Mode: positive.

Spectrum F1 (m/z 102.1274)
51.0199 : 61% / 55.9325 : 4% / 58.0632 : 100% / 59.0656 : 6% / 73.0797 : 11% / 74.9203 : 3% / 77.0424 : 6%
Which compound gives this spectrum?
Composition C6H16N+; not identified further. A better scan would help confirm this. Much of the strong signal is not assigned to this ion. Observed at 2.3 min.

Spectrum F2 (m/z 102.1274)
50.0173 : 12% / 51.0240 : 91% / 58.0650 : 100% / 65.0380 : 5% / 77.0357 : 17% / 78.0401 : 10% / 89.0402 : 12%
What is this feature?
C6H16N+; most likely C6H15N as [M+H]+. No structure assigned. Observed at 2.3 min.

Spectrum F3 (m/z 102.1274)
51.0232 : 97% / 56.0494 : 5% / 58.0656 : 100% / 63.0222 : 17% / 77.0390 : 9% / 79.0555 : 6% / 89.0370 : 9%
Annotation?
C6H16N+; most likely C6H15N as [M+H]+. No structure assigned. Observed at 2.3 min.

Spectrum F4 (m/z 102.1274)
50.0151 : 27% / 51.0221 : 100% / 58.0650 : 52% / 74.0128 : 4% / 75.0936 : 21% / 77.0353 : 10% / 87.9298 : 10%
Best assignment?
C6H16N+; most likely C6H15N as [M+H]+. No structure assigned. Observed at 2.3 min.

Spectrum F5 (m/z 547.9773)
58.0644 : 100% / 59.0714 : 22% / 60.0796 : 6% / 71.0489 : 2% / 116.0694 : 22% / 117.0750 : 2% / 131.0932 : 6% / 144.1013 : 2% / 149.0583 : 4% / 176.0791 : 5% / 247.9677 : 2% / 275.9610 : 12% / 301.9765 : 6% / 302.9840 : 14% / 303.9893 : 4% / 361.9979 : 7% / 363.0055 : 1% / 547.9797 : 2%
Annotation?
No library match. No confident formula. Fragments with one fitting formula: 116.0694 C5H10NO2+, 60.0796 C3H10N+, 58.0644 C3H8N+. Observed at 2.4 min.

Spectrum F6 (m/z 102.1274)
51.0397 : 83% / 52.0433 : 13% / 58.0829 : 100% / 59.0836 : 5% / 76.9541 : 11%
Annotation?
Tentative composition C6H16N+. Much of the strong signal is not assigned to this ion. Observed at 2.4 min.

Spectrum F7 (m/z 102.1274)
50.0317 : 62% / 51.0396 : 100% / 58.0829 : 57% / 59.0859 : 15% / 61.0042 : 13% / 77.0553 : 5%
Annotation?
Tentative composition C6H16N+. Much of the strong signal is not assigned to this ion. Observed at 2.4 min.

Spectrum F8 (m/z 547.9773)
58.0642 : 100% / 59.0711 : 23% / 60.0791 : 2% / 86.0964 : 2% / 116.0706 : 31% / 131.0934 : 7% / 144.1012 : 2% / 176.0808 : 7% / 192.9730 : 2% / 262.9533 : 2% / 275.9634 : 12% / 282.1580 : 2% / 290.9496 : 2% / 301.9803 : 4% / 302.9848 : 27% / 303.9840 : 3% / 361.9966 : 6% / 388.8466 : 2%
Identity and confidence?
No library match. No confident formula. Fragments with one fitting formula: 116.0706 C5H10NO2+, 58.0642 C3H8N+. Observed at 2.4 min.

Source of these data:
Source given for the study: Marine sponges, algae and tunicates
Study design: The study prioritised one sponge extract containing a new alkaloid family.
Extract: n-BuOH partition of EtOH extract
Method: UPLC-QTOF MS/MS, Agilent 6545
Material: marine sponge n-BuOH extract
Dataset: Marine Specimens Lab
MassIVE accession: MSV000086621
